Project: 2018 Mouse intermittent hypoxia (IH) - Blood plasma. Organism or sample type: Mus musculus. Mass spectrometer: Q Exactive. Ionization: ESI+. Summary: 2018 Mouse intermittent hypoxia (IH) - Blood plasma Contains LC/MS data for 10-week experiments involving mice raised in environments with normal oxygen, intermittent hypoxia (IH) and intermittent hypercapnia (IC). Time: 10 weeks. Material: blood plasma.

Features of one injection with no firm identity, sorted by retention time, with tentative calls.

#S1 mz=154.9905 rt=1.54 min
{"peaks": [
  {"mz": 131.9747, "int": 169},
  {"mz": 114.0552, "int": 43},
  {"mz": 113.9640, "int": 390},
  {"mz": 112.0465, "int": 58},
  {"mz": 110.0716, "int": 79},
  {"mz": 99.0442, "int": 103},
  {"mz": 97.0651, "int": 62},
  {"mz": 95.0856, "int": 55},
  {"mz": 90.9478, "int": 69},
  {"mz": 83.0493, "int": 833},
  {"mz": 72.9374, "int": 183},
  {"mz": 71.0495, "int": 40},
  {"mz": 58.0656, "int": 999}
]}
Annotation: Reads as iron adduct ion (FeC4H7N2O+). This scan alone may not settle the call.

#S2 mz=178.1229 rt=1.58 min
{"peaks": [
  {"mz": 178.1232, "int": 999, "ann": "C11H16NO+ (precursor)"},
  {"mz": 160.0758, "int": 26},
  {"mz": 155.9750, "int": 46},
  {"mz": 131.9749, "int": 49},
  {"mz": 119.0495, "int": 428, "ann": "C8H7O+"},
  {"mz": 105.0338, "int": 143, "ann": "C7H5O+"},
  {"mz": 103.0586, "int": 20},
  {"mz": 102.0551, "int": 29},
  {"mz": 91.0543, "int": 134, "ann": "C7H7+"},
  {"mz": 88.0216, "int": 149},
  {"mz": 73.0287, "int": 22},
  {"mz": 59.0496, "int": 52, "ann": "C3H7O+"},
  {"mz": 58.0656, "int": 193, "ann": "C3H8N+"}
]}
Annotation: Best ion formula, uncertain: C11H16NO+.
Chance of each structure for C11H16NO [M]+: trimethyl(phenacyl)azanium, C[N+](C)(C)CC(=O)c1ccccc1 0.38; none of these 0.62

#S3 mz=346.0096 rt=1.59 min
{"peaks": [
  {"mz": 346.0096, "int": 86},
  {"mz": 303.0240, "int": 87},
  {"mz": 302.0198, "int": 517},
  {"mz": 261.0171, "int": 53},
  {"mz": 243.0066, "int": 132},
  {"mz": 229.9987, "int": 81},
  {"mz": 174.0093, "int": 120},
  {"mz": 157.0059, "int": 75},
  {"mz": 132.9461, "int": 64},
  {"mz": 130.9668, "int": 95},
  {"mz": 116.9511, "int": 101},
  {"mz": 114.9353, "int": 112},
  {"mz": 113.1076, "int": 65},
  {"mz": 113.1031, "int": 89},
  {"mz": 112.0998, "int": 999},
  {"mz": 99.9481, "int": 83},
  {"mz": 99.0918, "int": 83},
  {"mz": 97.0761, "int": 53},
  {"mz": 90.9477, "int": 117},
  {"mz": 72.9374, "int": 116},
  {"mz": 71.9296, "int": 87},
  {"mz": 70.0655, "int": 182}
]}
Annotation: Reads as iron adduct ion (FeC10H14N2O8+).
